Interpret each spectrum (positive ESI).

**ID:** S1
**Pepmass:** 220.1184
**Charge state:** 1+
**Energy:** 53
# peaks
[60.045, 554] [C2H6NO+ (C7H12O4 lost)]
[72.081, 285] [C4H10N+ (C5H8O5 lost)]
[86.097, 687] [C5H12N+ (C4H6O5 lost)]
[90.055, 999] [C3H8NO2+ (C6H10O3 lost)]
[132.102, 346] [C6H14NO2+ (C3H4O3 lost)]
[150.059, 253]
[173.129, 199]
[184.097, 205] [C9H14NO3+ (2 H2O lost)]
[202.108, 358] [C9H16NO4+ (H2O lost)]
[220.118, 440] [C9H18NO5+ precursor]
$$$$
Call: Likely pantothenic acid, CC(C)(CO)C(O)C(=O)NCCC(=O)O (C9H17NO5, [M+H]+). (p = 0.80). Observed at 491 s.
Candidates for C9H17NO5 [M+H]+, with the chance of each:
pantothenic acid, CC(C)(CO)C(O)C(=O)NCCC(=O)O 80%
something else 20%

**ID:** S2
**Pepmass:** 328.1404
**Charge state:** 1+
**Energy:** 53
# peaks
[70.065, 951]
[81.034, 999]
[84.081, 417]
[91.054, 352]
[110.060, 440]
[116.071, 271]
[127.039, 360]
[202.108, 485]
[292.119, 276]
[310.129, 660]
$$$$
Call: Losses from the precursor: H2O to 310.129, 2 H2O to 292.119. Candidate ion formulas, none certain: C15H22NO7+ 0.89. Assuming C15H22NO7+: fragment formulas: 310.129 C15H20NO6+, 292.119 C15H18NO5+, 202.108 C9H16NO4+, 127.039 C6H7O3+, 116.071 C5H10NO2+, 110.060 C6H8NO+, 91.054 C7H7+, 84.081 C5H10N+, 81.034 C5H5O+, 70.065 C4H8N+. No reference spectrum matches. Observed at 492 s.

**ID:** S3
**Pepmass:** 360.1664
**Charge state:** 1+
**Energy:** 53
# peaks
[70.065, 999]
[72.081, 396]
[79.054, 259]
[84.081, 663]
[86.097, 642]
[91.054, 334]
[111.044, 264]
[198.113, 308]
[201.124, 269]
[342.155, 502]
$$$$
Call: Losses from the precursor: H2O to 342.155, C6H10O5 to 198.113. Candidate ion formulas, none certain: C16H26NO8+ 0.95. Assuming C16H26NO8+: peaks explained: 342.155 C16H24NO7+, 198.113 C10H16NO3+, 111.044 C6H7O2+, 91.054 C7H7+, 86.097 C5H12N+, 84.081 C5H10N+, 79.054 C6H7+, 72.081 C4H10N+, 70.065 C4H8N+. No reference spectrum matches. The spectrum may be mixed. Observed at 492 s.

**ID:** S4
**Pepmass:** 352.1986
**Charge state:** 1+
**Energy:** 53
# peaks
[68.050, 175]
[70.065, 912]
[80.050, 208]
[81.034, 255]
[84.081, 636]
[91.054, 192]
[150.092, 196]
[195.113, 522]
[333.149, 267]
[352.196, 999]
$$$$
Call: Small ions: 150.092 C9H12NO+, 91.054 C7H7+, 84.081 C5H10N+, 81.034 C5H5O+, 80.050 C5H6N+, 70.065 C4H8N+, 68.050 C4H6N+. Possible markers: 91.054 (benzyl or tropylium), 84.081 (lysine or pipecolate immonium), 70.065 (proline immonium). No confident formula. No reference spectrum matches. The spectrum may be mixed. Observed at 492 s.

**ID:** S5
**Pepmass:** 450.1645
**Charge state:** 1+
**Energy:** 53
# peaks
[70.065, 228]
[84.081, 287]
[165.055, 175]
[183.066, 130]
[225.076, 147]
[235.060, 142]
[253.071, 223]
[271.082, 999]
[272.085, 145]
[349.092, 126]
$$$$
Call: Small ions: 84.081 C5H10N+, 70.065 C4H8N+. Possible markers: 84.081 (lysine or pipecolate immonium), 70.065 (proline immonium). Candidate ion formulas, none certain: C17H29N3O9P+ 0.29. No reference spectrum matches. Observed at 492 s.

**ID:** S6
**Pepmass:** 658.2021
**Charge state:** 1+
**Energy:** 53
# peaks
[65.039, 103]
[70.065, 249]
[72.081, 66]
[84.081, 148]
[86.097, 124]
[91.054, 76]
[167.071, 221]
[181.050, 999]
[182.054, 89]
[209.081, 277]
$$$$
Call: Small ions: 167.071 C9H11O3+, 91.054 C7H7+, 86.097 C5H12N+, 84.081 C5H10N+, 72.081 C4H10N+, 70.065 C4H8N+, 65.039 C5H5+. Possible markers: 70.065 (proline immonium). No confident formula. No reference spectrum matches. Observed at 493 s.

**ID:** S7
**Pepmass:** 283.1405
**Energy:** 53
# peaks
[68.050, 115] [C4H6N+]
[70.065, 362] [C4H8N+]
[95.060, 159] [C5H7N2+ (C7H12N2O4 lost)]
[109.076, 212] [C6H9N2+ (C6H10N2O4 lost)]
[116.071, 113] [C5H10NO2+ (C7H9N3O2 lost)]
[136.062, 200]
[151.062, 123] [C6H7N4O+ (C6H12O3 lost)]
[170.093, 157] [C7H12N3O2+ (C5H7NO2 lost)]
[266.140, 205]
[283.140, 999] [C12H19N4O4+ precursor]
$$$$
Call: Ion formula probably C12H19N4O4+. (p = 0.65). Observed at 495 s.

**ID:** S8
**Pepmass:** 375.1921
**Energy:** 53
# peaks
[70.065, 664] [C4H8N+]
[81.034, 255] [C5H5O+]
[84.081, 999] [C5H10N+]
[86.097, 550] [C5H12N+]
[91.054, 314] [C7H7+]
[179.071, 292] [C10H11O3+ (C10H16N2O2 lost)]
[315.171, 495] [C18H23N2O3+ (C2H4O2 lost)]
[339.155, 345]
[357.167, 278]
[375.198, 458]
$$$$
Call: Ion formula probably C20H27N2O5+. (p = 0.57) The spectrum may be mixed. Observed at 495 s.

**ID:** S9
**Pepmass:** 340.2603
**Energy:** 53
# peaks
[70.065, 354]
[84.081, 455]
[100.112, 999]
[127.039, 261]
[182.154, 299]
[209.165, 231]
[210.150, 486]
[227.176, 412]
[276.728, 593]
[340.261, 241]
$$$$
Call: Small ions: 127.039 C6H7O3+, 100.112 C6H14N+, 84.081 C5H10N+, 70.065 C4H8N+. Possible markers: 84.081 (lysine or pipecolate immonium), 70.065 (proline immonium). No confident formula. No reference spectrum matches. The spectrum may be mixed. Observed at 495 s.

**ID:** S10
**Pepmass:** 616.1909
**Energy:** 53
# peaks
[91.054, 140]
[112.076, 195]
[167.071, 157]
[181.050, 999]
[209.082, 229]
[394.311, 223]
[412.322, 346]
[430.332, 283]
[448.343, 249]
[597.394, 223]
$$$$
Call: Small ions: 167.071 C9H11O3+, 112.076 C6H10NO+, 91.054 C7H7+. No confident formula. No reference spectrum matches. The spectrum may be mixed. Observed at 496 s.

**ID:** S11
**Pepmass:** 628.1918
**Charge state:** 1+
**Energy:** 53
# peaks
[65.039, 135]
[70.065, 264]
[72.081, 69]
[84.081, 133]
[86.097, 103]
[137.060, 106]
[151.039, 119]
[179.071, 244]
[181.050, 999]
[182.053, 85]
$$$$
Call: Small ions: 137.060 C8H9O2+, 86.097 C5H12N+, 84.081 C5H10N+, 72.081 C4H10N+, 70.065 C4H8N+, 65.039 C5H5+. Possible markers: 70.065 (proline immonium). No confident formula. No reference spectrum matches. Observed at 497 s.

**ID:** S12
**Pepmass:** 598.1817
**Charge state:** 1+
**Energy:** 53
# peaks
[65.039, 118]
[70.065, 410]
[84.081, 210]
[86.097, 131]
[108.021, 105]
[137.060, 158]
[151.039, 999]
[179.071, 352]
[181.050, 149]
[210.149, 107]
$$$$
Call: Small ions: 137.060 C8H9O2+, 86.097 C5H12N+, 84.081 C5H10N+, 70.065 C4H8N+, 65.039 C5H5+. Possible markers: 84.081 (lysine or pipecolate immonium), 70.065 (proline immonium). No confident formula. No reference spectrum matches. Observed at 497 s.

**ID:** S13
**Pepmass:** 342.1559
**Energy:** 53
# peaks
[70.065, 866] [C4H8N+]
[84.081, 185] [C5H10N+]
[86.097, 200] [C5H12N+]
[91.054, 149] [C7H7+]
[95.049, 127] [C6H7O+]
[100.112, 153] [C6H14N+]
[128.071, 240] [C6H10NO2+]
[324.145, 349]
[325.142, 154]
[342.157, 999] [C17H20N5O3+ precursor]
$$$$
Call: Ion formula probably C17H20N5O3+. This spectrum alone may not be enough to confirm it. (p = 0.66). Observed at 499 s.

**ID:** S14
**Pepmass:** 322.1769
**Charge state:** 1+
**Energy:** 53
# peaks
[68.050, 107] [C4H6N+]
[69.034, 201] [C4H5O+]
[70.065, 535] [C4H8N+]
[84.081, 722] [C5H10N+]
[98.060, 999] [C5H8NO+]
[126.055, 413] [C6H8NO2+ (C10H16N2O2 lost)]
[130.087, 162] [C6H12NO2+ (C10H12N2O2 lost)]
[259.144, 107] [C15H19N2O2+ (CH5NO2 lost)]
[276.171, 211] [C15H22N3O2+ (CH2O2 lost)]
[322.175, 367] [C16H24N3O4+ precursor]
$$$$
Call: Ion formula probably C16H24N3O4+. This spectrum alone may not be enough to confirm it. (p = 0.78) The spectrum may be mixed. Observed at 499 s.

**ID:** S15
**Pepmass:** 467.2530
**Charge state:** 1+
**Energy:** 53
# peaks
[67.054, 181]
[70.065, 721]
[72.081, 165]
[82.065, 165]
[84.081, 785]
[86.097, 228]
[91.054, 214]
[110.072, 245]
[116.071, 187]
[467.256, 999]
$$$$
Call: Small ions: 116.071 C5H10NO2+, 110.072 C5H8N3+, 91.054 C7H7+, 86.097 C5H12N+, 84.081 C5H10N+, 82.065 C5H8N+, 72.081 C4H10N+, 70.065 C4H8N+, 67.054 C5H7+. Possible markers: 110.072 (histidine immonium), 91.054 (benzyl or tropylium), 86.097 (leucine or isoleucine immonium). No confident formula. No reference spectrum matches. Observed at 500 s.

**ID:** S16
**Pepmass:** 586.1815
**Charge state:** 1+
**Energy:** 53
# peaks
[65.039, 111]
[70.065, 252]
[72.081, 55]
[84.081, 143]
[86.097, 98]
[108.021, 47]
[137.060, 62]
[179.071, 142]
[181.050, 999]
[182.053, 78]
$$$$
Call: Small ions: 137.060 C8H9O2+, 86.097 C5H12N+, 84.081 C5H10N+, 72.081 C4H10N+, 70.065 C4H8N+, 65.039 C5H5+. Possible markers: 70.065 (proline immonium). No confident formula. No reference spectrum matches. Observed at 500 s.

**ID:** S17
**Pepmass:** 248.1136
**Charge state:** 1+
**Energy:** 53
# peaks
[69.034, 183] [C4H5O+ (C6H13NO5 lost)]
[70.065, 433] [C4H8N+ (C6H10O6 lost)]
[86.060, 264] [C4H8NO+ (C6H10O5 lost)]
[95.049, 184] [C6H7O+ (C4H11NO5 lost)]
[98.060, 999] [C5H8NO+ (C5H10O5 lost)]
[126.055, 206] [C6H8NO2+ (C4H10O4 lost)]
[194.082, 686] [C10H12NO3+ (3 H2O lost)]
[202.087, 451]
[230.103, 425] [C10H16NO5+ (H2O lost)]
[248.112, 486] [C10H18NO6+ precursor]
$$$$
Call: Ion formula probably C10H18NO6+. This spectrum alone may not be enough to confirm it. (p = 0.54). Observed at 502 s.

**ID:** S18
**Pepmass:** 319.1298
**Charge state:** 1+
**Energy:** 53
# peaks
[67.055, 124] [C5H7+]
[70.065, 186] [C4H8N+]
[81.034, 170] [C5H5O+]
[84.081, 312] [C5H10N+]
[86.097, 162] [C5H12N+]
[211.087, 763] [C13H11N2O+ (C3H8O4 lost)]
[212.090, 129]
[301.118, 597] [C16H17N2O4+ (H2O lost)]
[302.125, 167]
[319.129, 999] [C16H19N2O5+ precursor]
$$$$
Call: C16H19N2O5+; most likely C16H18N2O5 as [M+H]+. No structure assigned. A better scan would help confirm this. (p = 0.75). Observed at 503 s.
Candidates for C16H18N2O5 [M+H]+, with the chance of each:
1-(9H-pyrido[3,4-b]indol-1-yl)pentane-1,2,3,4,5-pentol, OCC(O)C(O)C(O)C(O)c1nccc2c1[nH]c1ccccc12 (in silico) 8%
OCc1cc2c([nH]c3ccccc32)c(C(O)C(O)C(O)CO)n1 4%
1-(1H-perimidin-2-yl)pentane-1,2,3,4,5-pentol, OCC(O)C(O)C(O)C(O)C1=Nc2cccc3cccc(c23)N1 3%
something else 85%

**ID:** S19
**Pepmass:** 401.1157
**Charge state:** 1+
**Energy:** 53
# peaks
[70.065, 521] [C4H8N+]
[72.045, 113] [C3H6NO+]
[84.081, 279] [C5H10N+]
[86.097, 319] [C5H12N+]
[91.054, 102] [C7H7+]
[116.071, 110] [C5H10NO2+]
[159.059, 257] [C6H11N2OS+]
[303.138, 999] [C13H23N2O4S+ (H3PO4 lost)]
[304.140, 203]
[355.093, 121]
$$$$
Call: Tentatively S-acetylphosphopantotheine, CC(=O)SCCNC(=O)CCNC(=O)C(O)C(C)(C)COP(=O)(O)O (C13H25N2O8PS, [M+H]+). (p = 0.63) The spectrum may be mixed. Observed at 503 s.
Candidates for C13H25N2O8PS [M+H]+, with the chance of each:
S-acetylphosphopantotheine, CC(=O)SCCNC(=O)CCNC(=O)C(O)C(C)(C)COP(=O)(O)O 63%
something else 37%

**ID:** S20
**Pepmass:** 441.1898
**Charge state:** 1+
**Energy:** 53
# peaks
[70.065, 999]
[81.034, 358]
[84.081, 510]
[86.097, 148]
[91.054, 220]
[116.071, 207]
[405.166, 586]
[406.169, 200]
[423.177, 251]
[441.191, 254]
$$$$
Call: Small ions: 116.071 C5H10NO2+, 91.054 C7H7+, 86.097 C5H12N+, 84.081 C5H10N+, 81.034 C5H5O+, 70.065 C4H8N+. Possible markers: 91.054 (benzyl or tropylium), 84.081 (lysine or pipecolate immonium), 70.065 (proline immonium). No confident formula. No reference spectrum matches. Observed at 503 s.

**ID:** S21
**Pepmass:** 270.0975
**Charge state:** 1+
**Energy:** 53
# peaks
[70.065, 999] [C4H8N+]
[81.034, 671] [C5H5O+ (C7H11NO5 lost)]
[108.044, 622] [C6H6NO+ (C6H10O5 lost)]
[109.076, 468]
[115.039, 413] [C5H7O3+ (C7H9NO3 lost)]
[127.039, 493] [C6H7O3+ (C6H9NO3 lost)]
[139.039, 593] [C7H7O3+ (C5H9NO3 lost)]
[166.098, 415]
[252.087, 764] [C12H14NO5+ (H2O lost)]
[270.097, 908] [C12H16NO6+ precursor]
$$$$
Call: Ion formula probably C12H16NO6+. (p = 0.84). Observed at 505 s.

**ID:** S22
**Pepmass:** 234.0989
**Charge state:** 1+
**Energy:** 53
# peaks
[69.034, 378] [C4H5O+ (C6H7N5O lost)]
[99.044, 210] [C5H7O2+ (C5H5N5 lost)]
[119.035, 37] [C5H3N4+ (C5H9NO2 lost)]
[136.062, 570] [C5H6N5+ (C5H6O2 lost)]
[148.097, 75]
[170.118, 34]
[188.129, 86]
[216.088, 33] [C10H10N5O+ (H2O lost)]
[216.123, 89]
[234.099, 999] [C10H12N5O2+ precursor]
$$$$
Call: C10H12N5O2+; most likely C10H11N5O2 as [M+H]+. No structure assigned. (p = 0.84). Observed at 506 s.

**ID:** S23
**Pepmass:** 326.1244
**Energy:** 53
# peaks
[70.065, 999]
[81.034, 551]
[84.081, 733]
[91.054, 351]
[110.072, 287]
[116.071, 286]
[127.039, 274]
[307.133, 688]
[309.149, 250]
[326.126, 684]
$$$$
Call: Small ions: 127.039 C6H7O3+, 116.071 C5H10NO2+, 110.072 C5H8N3+, 91.054 C7H7+, 84.081 C5H10N+, 81.034 C5H5O+, 70.065 C4H8N+. Possible markers: 110.072 (histidine immonium), 91.054 (benzyl or tropylium), 84.081 (lysine or pipecolate immonium). No confident formula. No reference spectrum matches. The spectrum may be mixed. Observed at 506 s.

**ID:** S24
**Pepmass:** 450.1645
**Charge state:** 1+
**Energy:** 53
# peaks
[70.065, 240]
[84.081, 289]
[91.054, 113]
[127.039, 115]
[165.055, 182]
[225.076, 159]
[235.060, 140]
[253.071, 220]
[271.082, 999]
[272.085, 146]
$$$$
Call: Small ions: 127.039 C6H7O3+, 91.054 C7H7+, 84.081 C5H10N+, 70.065 C4H8N+. Possible markers: 84.081 (lysine or pipecolate immonium), 70.065 (proline immonium). Candidate ion formulas, none certain: C17H29N3O9P+ 0.25; C15H32NO12S+ 0.13. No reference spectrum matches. Observed at 507 s.

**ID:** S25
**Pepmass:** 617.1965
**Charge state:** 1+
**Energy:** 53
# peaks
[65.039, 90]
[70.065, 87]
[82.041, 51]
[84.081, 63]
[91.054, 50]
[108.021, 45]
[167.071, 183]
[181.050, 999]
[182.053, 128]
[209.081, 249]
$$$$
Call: Small ions: 167.071 C9H11O3+, 91.054 C7H7+, 84.081 C5H10N+, 70.065 C4H8N+, 65.039 C5H5+. Candidate ion formulas, none certain: C22H38N2O16P+ 0.21. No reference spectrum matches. The spectrum may be mixed. Observed at 507 s.

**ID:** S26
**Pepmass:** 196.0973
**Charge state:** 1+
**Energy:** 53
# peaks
[70.065, 566] [C4H8N+ (C6H6O3 lost)]
[80.050, 347] [C5H6N+ (C5H8O3 lost)]
[83.049, 741] [C5H7O+ (C5H7NO2 lost)]
[110.060, 362] [C6H8NO+ (C4H6O2 lost)]
[126.055, 999] [C6H8NO2+ (C4H6O lost)]
[139.050, 368]
[152.071, 846] [C8H10NO2+ (C2H4O lost)]
[156.066, 688] [C7H10NO3+ (C3H4 lost)]
[179.082, 742]
[180.066, 659] [C9H10NO3+ (CH4 lost)]
$$$$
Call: Ion formula probably C10H14NO3+. (p = 0.82). Observed at 508 s.
Candidates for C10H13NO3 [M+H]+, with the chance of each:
C=CC1C(O)NC=C2C(=O)OCCC21 19%
3-methoxy-5-(2-methyl-1,3-dioxolan-2-yl)pyridine, COc1cncc(C2(C)OCCO2)c1 4%
something else 77%

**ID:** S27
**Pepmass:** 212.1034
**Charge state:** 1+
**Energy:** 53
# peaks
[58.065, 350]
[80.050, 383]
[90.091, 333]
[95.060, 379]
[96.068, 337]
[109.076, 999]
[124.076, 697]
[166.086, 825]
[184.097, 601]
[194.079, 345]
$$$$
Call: Candidate ion formulas, none certain: C9H14N3O3+ 0.97. Top candidate: [M+H]+ of C9H13N3O3. Assuming C9H14N3O3+: assigned ions: 124.076 C7H10NO+, 109.076 C6H9N2+, 95.060 C5H7N2+, 80.050 C5H6N+, 58.065 C3H8N+. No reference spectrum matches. The spectrum may be mixed. Observed at 509 s.

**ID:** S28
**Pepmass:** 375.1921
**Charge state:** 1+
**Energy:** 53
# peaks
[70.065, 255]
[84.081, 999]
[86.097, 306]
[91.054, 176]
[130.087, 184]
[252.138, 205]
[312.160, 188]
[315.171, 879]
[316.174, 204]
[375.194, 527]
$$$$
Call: Losses from the precursor: C2H4O2 to 315.171. Candidate ion formulas, none certain: C20H27N2O5+ 0.80. Assuming C20H27N2O5+: main product ions: 315.171 C18H23N2O3+, 312.160 C19H22NO3+, 252.138 C17H18NO+, 130.087 C6H12NO2+, 91.054 C7H7+, 86.097 C5H12N+, 84.081 C5H10N+, 70.065 C4H8N+. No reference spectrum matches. Observed at 510 s.

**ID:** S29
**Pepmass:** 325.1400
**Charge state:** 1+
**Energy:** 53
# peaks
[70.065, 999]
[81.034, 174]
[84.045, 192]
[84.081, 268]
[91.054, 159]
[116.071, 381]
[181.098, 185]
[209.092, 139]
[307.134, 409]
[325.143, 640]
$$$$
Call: Small ions: 116.071 C5H10NO2+, 91.054 C7H7+, 84.081 C5H10N+, 84.045 C4H6NO+, 81.034 C5H5O+, 70.065 C4H8N+. Possible markers: 91.054 (benzyl or tropylium), 84.081 (lysine or pipecolate immonium), 84.045 (glutamate or glutamine fragment). No confident formula. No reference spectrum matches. The spectrum may be mixed. Observed at 510 s.

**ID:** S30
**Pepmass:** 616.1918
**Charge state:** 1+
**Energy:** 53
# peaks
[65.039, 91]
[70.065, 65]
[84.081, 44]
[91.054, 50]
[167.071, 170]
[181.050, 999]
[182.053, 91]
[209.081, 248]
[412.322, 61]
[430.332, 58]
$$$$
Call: Small ions: 167.071 C9H11O3+, 91.054 C7H7+, 70.065 C4H8N+, 65.039 C5H5+. No confident formula. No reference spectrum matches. Observed at 511 s.

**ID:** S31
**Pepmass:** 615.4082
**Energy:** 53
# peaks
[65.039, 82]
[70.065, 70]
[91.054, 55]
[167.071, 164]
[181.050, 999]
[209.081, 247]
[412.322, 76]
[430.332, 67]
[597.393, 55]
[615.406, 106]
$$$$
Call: Small ions: 167.071 C9H11O3+, 91.054 C7H7+, 70.065 C4H8N+, 65.039 C5H5+. No confident formula. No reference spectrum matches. The spectrum may be mixed. Observed at 511 s.

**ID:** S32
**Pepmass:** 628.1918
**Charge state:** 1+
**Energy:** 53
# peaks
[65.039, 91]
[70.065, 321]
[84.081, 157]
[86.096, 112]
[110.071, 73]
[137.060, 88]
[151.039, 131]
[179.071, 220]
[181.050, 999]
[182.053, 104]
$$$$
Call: Small ions: 137.060 C8H9O2+, 110.071 C5H8N3+, 86.096 C5H12N+, 84.081 C5H10N+, 70.065 C4H8N+, 65.039 C5H5+. Possible markers: 84.081 (lysine or pipecolate immonium), 70.065 (proline immonium). No confident formula. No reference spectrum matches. Observed at 511 s.

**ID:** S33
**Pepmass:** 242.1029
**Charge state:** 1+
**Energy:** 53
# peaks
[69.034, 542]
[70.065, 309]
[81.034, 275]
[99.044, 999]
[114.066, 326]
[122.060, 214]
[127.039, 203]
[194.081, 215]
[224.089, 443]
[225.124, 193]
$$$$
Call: Small ions: 127.039 C6H7O3+, 122.060 C7H8NO+, 114.066 C4H8N3O+, 99.044 C5H7O2+, 81.034 C5H5O+, 70.065 C4H8N+, 69.034 C4H5O+. Possible markers: 70.065 (proline immonium). No confident formula. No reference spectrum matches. The spectrum may be mixed. Observed at 513 s.

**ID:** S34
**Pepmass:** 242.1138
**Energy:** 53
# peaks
[69.034, 254] [C4H5O+ (C6H11N3O3 lost)]
[70.065, 180] [C4H8N+ (C6H8N2O4 lost)]
[81.034, 131] [C5H5O+ (C5H11N3O3 lost)]
[99.044, 531] [C5H7O2+ (C5H9N3O2 lost)]
[114.066, 182] [C4H8N3O+ (C6H8O3 lost)]
[122.060, 120] [C7H8NO+ (C3H8N2O3 lost)]
[127.039, 123] [C6H7O3+ (C4H9N3O lost)]
[224.089, 240]
[225.124, 128]
[242.113, 999] [C10H16N3O4+ precursor]
$$$$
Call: C10H16N3O4+; most likely C10H15N3O4 as [M+H]+. No structure assigned. (p = 0.83) The spectrum may be mixed. Observed at 513 s.
Candidates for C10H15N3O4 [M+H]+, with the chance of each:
COCc1cn(C2COC3C(O)COC32)nn1 49%
something else 51%

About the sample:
Source given for the study: Mus musculus
MS platform: Thermo Q Exactive Orbitrap
Run details: chromatography: HILIC; Merck SeQuant ZIC-pHILIC (150 x 2.1mm,5um); material: Feces
Data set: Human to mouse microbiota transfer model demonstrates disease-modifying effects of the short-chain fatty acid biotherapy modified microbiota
